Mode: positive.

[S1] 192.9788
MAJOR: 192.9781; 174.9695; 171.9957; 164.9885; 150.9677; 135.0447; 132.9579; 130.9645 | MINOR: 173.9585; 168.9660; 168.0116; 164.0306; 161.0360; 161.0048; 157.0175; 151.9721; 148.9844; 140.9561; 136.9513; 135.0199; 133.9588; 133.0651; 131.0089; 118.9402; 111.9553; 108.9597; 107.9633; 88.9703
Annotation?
Neutral losses: H2O to 174.9695, C2H2O to 150.9677, C2H4O2 to 132.9579. RT 0.4 min.

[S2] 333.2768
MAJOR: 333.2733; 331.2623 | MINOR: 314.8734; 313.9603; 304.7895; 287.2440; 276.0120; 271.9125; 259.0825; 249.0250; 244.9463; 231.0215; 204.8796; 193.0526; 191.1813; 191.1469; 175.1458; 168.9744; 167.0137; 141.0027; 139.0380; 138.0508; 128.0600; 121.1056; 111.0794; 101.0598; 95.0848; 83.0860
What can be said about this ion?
Composition C20H38NaO2+; not identified further. Another ion of the same compound would help confirm this. RT 1.5 min.

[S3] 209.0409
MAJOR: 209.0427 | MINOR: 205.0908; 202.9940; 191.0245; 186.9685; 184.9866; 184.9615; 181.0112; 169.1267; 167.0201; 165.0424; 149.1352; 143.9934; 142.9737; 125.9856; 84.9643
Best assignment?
Composition C8H10NaO5+; not identified further. Another ion of the same compound would help confirm this. RT 2.3 min.

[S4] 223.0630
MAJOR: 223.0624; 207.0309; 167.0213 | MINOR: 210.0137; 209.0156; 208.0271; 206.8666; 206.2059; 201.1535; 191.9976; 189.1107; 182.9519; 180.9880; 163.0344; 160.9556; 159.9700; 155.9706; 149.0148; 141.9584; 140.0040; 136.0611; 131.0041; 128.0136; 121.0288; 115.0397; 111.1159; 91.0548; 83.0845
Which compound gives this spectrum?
No confident match or formula. RT 5.3 min.

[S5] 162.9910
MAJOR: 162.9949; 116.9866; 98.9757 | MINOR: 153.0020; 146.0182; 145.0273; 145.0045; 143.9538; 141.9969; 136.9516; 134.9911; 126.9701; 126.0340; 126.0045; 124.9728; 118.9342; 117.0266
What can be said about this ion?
Likely inorganic or metal-containing ion. This scan alone may not settle the call. RT 1.2 min.

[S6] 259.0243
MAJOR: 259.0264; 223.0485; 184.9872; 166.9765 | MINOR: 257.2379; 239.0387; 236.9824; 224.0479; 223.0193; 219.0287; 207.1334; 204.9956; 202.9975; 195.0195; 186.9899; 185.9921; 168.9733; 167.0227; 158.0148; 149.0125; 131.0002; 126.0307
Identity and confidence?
Likely iron adduct ion: FeC9H15O5+. This scan alone may not settle the call. RT 5.1 min.

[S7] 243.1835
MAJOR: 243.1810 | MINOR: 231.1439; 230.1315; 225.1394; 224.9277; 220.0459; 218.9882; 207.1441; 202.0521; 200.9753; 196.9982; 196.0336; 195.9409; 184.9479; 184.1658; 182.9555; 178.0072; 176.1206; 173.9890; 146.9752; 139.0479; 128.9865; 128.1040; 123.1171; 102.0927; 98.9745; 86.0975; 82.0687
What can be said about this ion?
No annotation. RT 2.1 min.

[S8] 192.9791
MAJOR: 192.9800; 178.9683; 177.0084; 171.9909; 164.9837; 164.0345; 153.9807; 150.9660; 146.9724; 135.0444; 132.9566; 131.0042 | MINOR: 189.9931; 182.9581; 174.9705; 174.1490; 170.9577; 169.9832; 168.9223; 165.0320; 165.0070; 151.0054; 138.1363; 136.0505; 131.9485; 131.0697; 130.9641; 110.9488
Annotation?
Neutral losses: CO to 164.9837, CH2O2 to 146.9724, C2H4O2 to 132.9566. RT 1.6 min.

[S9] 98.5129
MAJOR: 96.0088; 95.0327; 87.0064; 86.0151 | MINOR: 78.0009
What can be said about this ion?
No annotation. RT 3.0 min.

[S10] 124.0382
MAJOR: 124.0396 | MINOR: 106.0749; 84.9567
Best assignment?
Composition C6H6NO2+; not identified further. This scan alone may not settle the call. RT 0.3 min.

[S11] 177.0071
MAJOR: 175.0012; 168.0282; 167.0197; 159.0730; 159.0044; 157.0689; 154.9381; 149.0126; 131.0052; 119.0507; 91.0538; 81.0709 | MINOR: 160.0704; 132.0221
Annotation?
Neutral losses: CO to 149.0126. RT 3.9 min.

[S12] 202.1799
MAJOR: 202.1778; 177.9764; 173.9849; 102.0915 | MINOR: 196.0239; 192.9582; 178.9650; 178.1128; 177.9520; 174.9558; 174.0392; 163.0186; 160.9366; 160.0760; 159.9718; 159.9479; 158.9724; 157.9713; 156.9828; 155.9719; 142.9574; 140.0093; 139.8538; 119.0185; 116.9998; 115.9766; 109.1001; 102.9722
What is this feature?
Ion formula probably C11H24NO2+. RT 0.4 min.

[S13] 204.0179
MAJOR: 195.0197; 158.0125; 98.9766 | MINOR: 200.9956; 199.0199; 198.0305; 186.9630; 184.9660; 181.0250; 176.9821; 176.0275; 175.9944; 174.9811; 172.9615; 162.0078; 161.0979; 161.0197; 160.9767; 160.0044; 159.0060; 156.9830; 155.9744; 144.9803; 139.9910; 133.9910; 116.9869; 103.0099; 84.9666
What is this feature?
Neutral losses: C2H2O to 162.0078, CH2O2 to 158.0125. RT 1.0 min.

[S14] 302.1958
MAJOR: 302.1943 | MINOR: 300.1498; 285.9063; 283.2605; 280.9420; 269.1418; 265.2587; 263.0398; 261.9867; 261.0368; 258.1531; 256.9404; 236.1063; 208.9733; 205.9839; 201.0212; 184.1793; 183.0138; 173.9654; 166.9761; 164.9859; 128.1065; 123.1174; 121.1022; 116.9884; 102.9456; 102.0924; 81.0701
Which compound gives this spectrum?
Ranked ion formulas (unconfirmed): C15H28NO5+ (score 0.09, explains 31%). RT 1.9 min.

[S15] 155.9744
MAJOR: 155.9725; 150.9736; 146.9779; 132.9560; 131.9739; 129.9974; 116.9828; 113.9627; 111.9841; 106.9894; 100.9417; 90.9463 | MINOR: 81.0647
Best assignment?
Likely inorganic or metal-containing ion. RT 2.5 min.

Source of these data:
MS platform: maXis
Run type: blank
Data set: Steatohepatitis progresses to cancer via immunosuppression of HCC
